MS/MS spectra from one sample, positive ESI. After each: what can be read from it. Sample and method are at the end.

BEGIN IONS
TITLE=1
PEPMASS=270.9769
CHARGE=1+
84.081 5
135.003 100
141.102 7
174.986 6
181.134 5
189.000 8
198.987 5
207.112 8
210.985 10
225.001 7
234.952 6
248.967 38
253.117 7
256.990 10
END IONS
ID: Not annotated. Observed at 0.3 min.

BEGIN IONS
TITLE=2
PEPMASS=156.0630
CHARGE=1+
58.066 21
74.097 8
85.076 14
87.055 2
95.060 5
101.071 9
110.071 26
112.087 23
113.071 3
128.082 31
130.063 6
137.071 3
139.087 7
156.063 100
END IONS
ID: The ion is C5H11NNaO3+. This ion alone may not settle the call. Observed at 0.3 min.

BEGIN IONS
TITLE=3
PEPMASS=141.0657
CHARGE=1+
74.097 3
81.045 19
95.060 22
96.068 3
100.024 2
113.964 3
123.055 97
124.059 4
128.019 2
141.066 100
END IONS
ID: [M+H]+ of C6H8N2O2; best candidate, uncertain: imidazole propionate, O=C(O)CCc1c[nH]cn1. Class: Azoles. Estimated probability 0.53. Observed at 0.3 min.
Fragment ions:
- 141.066 = C6H9N2O2+ precursor
- 123.055 = C6H7N2O+
- 95.060 = C5H7N2+
- 81.045 = C4H5N2+
Ranked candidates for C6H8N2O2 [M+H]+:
- imidazole propionate, O=C(O)CCc1c[nH]cn1 0.53
- 2-(1,2-dihydropyrazin-2-yl)acetic acid, O=C(O)CC1C=NC=CN1 0.05
- other 0.42

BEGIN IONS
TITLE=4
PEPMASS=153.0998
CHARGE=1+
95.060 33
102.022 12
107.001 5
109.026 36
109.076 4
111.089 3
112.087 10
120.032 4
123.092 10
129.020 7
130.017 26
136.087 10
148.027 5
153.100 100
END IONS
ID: The ion is C6H14N2NaO+. This ion alone may not settle the call. Observed at 0.3 min.

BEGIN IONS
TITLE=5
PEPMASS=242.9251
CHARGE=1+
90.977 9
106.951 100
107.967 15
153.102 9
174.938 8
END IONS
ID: Likely inorganic or metal-containing ion. Estimated probability 0.80. Observed at 0.3 min.

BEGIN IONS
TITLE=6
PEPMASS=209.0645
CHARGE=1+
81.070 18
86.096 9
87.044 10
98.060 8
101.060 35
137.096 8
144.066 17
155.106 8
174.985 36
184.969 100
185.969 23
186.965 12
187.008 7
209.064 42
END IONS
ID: By mass alone: 144.066 C6H10NO3+, 137.096 C9H13O+, 101.060 C5H9O2+, 87.044 C4H7O2+, 81.070 C6H9+. Observed at 0.4 min.

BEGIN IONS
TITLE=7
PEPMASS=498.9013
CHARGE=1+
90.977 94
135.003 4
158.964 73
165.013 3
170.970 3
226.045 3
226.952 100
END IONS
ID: Reads as salt cluster ion (C7H3O10F6Na6+). Estimated probability 0.96. Observed at 0.3 min.

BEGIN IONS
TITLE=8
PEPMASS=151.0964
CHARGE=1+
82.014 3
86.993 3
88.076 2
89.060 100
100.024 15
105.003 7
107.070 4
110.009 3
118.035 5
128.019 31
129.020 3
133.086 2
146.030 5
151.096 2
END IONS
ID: Likely Triethylene glycol, OCCOCCOCCO (C6H14O4, [M+H]+). Class: Organooxygen compounds. Estimated probability 0.80. Observed at 0.4 min.
Fragment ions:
- 151.096 = C6H15O4+ precursor
- 89.060 = C4H9O2+ from *CCOCCO
Ranked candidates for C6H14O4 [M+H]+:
- Triethylene glycol, OCCOCCOCCO 0.80
- other 0.20

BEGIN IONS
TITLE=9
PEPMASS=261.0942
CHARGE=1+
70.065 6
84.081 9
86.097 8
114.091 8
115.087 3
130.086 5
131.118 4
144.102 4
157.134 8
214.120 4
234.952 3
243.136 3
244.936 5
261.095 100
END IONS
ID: By mass alone: 130.086 C6H12NO2+, 115.087 C5H11N2O+, 114.091 C6H12NO+, 86.097 C5H12N+, 84.081 C5H10N+, 70.065 C4H8N+. Often a marker: 86.097 (leucine or isoleucine immonium), 84.081 (lysine or pipecolate immonium), 70.065 (proline immonium); isomers are possible. Observed at 0.4 min.

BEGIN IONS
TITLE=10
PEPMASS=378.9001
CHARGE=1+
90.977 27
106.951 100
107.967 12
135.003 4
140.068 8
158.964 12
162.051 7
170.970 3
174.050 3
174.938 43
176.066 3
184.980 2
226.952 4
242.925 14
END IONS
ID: Likely inorganic or metal-containing ion. Estimated probability 0.80. Observed at 0.3 min.

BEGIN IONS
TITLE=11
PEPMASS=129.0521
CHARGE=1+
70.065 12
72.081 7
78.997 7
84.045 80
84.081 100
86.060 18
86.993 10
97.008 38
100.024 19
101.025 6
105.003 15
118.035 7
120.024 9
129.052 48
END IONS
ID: By mass alone: 84.045 C4H6NO+. Often a marker: 84.045 (glutamate or glutamine fragment); isomers are possible. Observed at 0.4 min.

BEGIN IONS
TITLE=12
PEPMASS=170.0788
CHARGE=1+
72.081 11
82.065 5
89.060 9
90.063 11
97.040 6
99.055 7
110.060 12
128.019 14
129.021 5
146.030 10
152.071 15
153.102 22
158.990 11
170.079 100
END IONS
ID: The ion is C6H13NNaO3+. This ion alone may not settle the call. Observed at 0.4 min.

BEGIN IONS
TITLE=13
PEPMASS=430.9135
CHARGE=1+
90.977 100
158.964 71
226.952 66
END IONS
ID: Reads as salt cluster ion (C6H6O12Na7+). Estimated probability 0.84. Observed at 0.3 min.

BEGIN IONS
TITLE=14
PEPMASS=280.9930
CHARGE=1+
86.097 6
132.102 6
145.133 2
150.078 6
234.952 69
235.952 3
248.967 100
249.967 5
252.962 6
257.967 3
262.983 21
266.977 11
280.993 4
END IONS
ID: Likely inorganic or metal-containing ion. Estimated probability 0.80. Observed at 0.4 min.

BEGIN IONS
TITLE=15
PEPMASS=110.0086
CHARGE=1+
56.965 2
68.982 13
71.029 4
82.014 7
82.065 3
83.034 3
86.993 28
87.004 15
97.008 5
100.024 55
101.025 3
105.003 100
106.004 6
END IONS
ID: Reads as magnesium adduct ion (MgC3H4NO2+). Estimated probability 0.88. Observed at 0.3 min.

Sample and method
Sample origin: Homo sapiens
Mass spectrometer: Q Exactive
Study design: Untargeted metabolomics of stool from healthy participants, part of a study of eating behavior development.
This injection: extract: ethanol-water (9:1); method: C18 RP-UHPLC, Q Exactive, positive mode; material: stool; clinical group: healthy
Project: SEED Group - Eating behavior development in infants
Tags: Metabolomics
